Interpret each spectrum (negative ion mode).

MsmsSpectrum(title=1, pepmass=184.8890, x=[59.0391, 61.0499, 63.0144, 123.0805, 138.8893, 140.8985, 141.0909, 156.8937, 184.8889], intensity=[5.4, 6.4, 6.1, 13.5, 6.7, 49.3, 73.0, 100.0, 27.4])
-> Precursor loses CO to 156.8937, CO2 to 140.8985. The spectrum may be mixed. Elutes at 10.8 min. Collision energy 21.5.

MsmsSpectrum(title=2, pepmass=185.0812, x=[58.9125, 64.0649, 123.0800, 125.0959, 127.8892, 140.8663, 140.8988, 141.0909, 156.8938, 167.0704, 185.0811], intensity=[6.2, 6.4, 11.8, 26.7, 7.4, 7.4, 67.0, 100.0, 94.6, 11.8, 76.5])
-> Precursor loses H2O to 167.0704, CO2 to 141.0909. Elutes at 10.9 min. Collision energy 21.5.

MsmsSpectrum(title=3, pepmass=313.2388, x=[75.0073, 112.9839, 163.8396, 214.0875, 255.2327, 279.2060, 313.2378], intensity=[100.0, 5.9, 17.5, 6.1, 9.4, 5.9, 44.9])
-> Likely formula C18H34O4 ([M-H]-, ion C18H33O4-). Some main peaks are unassigned, so the spectrum may be mixed. Elutes at 10.9 min. Collision energy 21.5.

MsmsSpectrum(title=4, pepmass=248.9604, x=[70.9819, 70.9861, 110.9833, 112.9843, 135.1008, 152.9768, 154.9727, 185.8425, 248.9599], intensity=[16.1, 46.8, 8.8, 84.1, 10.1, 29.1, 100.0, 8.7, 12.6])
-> Reads as inorganic or metal-containing ion. Elutes at 11.0 min. Collision energy 21.5.

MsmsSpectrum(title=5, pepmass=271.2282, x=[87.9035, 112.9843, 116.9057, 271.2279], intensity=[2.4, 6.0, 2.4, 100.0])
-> Tentative composition C16H31O3-. Elutes at 11.1 min. Collision energy 21.5.

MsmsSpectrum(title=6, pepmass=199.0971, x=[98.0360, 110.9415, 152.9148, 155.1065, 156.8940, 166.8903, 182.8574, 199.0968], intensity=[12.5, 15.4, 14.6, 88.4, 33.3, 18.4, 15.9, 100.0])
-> Precursor loses CO2 to 155.1065. The spectrum may be mixed. Elutes at 11.6 min. Collision energy 21.5.

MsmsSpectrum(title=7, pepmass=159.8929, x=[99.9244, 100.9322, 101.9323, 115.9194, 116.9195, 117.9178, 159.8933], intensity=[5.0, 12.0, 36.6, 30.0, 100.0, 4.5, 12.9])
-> Reads as inorganic or metal-containing ion. The spectrum may be mixed. Elutes at 11.6 min. Collision energy 21.5.

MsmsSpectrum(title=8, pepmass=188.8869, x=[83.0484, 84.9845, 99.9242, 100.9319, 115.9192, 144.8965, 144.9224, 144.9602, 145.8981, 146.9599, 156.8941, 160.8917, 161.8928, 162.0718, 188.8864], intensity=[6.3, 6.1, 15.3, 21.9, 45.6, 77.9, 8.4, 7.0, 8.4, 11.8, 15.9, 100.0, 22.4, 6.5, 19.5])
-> Reads as inorganic or metal-containing ion. Elutes at 11.7 min. Collision energy 21.5.

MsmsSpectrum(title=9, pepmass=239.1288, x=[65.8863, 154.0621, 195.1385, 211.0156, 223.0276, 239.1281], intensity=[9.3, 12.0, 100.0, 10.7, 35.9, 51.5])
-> Precursor loses CO2 to 195.1385. Elutes at 11.8 min. Collision energy 21.5.

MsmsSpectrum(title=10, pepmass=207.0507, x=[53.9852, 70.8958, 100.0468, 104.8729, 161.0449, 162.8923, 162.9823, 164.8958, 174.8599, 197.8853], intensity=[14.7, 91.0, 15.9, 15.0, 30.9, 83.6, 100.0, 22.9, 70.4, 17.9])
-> Reads as inorganic or metal-containing ion. The spectrum may be mixed. Elutes at 11.9 min. Collision energy 21.5.

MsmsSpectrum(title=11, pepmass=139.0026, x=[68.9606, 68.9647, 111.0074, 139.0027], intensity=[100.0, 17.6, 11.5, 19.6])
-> Reads as inorganic or metal-containing ion. Elutes at 12.0 min. Collision energy 21.5.

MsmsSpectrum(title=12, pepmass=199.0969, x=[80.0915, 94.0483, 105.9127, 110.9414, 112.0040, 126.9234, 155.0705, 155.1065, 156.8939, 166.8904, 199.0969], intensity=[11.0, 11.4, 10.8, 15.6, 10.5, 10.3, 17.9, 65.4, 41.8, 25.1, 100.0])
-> Precursor loses CO2 to 155.1065. Elutes at 12.1 min. Collision energy 21.5.

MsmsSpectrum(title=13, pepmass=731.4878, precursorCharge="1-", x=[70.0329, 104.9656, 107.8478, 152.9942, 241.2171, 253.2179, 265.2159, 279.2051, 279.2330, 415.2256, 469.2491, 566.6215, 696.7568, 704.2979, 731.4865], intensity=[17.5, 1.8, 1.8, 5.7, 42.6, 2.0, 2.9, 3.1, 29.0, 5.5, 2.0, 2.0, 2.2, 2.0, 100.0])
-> The ion is C39H72O10P-. This scan alone may not settle the call. Elutes at 12.1 min. Collision energy 21.5.
Peak assignments: 241.2171: C15H29O2- | 253.2179: C16H29O2- | 279.2330: C18H31O2- | 415.2256: C21H36O6P- | 731.4865: C39H72O10P- (precursor)

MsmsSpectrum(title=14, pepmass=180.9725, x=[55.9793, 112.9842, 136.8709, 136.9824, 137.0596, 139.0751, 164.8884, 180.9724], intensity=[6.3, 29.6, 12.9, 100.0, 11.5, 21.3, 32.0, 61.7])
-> Reads as inorganic or metal-containing ion. The spectrum may be mixed. Elutes at 12.2 min. Collision energy 21.5.

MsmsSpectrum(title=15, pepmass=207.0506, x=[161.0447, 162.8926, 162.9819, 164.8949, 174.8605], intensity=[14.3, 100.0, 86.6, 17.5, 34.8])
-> Reads as inorganic or metal-containing ion. The spectrum may be mixed. Elutes at 12.3 min. Collision energy 21.5.

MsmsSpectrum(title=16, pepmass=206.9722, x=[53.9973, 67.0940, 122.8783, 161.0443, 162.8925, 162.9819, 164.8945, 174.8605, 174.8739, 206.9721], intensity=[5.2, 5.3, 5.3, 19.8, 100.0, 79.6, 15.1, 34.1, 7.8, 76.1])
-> Reads as inorganic or metal-containing ion. The spectrum may be mixed. Elutes at 12.3 min. Collision energy 21.5.

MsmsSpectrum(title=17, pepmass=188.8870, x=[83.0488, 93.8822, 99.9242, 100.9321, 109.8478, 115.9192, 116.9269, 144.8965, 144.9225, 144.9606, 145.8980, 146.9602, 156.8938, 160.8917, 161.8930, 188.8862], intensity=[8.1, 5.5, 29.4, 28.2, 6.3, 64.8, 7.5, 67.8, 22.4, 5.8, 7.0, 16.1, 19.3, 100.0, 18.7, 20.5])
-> Reads as inorganic or metal-containing ion. Elutes at 12.4 min. Collision energy 21.5.

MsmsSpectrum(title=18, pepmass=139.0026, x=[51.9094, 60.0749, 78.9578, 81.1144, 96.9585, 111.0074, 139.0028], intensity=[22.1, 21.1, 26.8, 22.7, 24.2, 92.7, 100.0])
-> Tentative composition C6H3O4-. Elutes at 12.4 min. Collision energy 21.5.

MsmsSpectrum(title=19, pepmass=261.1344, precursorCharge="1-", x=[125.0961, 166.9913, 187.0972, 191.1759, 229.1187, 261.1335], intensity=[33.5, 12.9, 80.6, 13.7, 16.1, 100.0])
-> Tentative composition C12H21O6-. Elutes at 12.6 min. Collision energy 21.5.
Peak assignments: 187.0972: C9H15O4- (loss of C3H6O2) | 261.1335: C12H21O6- (precursor)

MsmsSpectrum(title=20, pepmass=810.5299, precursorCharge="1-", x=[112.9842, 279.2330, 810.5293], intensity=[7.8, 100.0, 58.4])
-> Probably PS 38:4, C44H78NO10P, as [M-H]-. Elutes at 12.8 min. Collision energy 21.5.
Peak assignments: 279.2330: C18H31O2- | 810.5293: C44H77NO10P- (precursor)

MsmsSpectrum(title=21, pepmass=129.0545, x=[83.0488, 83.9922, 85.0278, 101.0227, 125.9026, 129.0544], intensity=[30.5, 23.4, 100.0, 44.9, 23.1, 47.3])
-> Precursor loses C2H4 to 101.0227, CH2O2 to 83.0488. The spectrum may be mixed. Elutes at 12.8 min. Collision energy 21.5.

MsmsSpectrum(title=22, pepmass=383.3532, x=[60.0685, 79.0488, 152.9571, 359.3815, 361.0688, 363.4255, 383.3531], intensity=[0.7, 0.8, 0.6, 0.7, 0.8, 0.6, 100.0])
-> Tentative composition C24H47O3-. This scan alone may not settle the call. Elutes at 12.8 min. Collision energy 21.5.

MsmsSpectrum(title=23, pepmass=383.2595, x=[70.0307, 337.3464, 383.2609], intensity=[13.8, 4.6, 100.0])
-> Tentative composition C25H35O3-. This scan alone may not settle the call. The spectrum may be mixed. Elutes at 12.9 min. Collision energy 21.5.

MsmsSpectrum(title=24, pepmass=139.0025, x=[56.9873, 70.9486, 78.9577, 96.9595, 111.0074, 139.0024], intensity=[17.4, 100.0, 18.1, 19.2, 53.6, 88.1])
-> Reads as inorganic or metal-containing ion. Elutes at 12.9 min. Collision energy 21.5.

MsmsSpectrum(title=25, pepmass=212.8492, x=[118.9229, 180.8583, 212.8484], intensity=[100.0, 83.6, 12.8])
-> Reads as inorganic or metal-containing ion. The spectrum may be mixed. Elutes at 13.0 min. Collision energy 21.5.

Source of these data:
Organism or sample type: Solanum lycopersicum
Instrument: Thermo Q Exactive Plus Orbitrap
Study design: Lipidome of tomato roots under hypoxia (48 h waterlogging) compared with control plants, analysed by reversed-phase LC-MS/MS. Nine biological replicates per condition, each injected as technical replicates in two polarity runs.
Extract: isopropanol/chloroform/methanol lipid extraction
Method: C30 reversed phase, negative mode
Treatment: control (no waterlogging)
Material: roots
Strain: Moneymaker
Study: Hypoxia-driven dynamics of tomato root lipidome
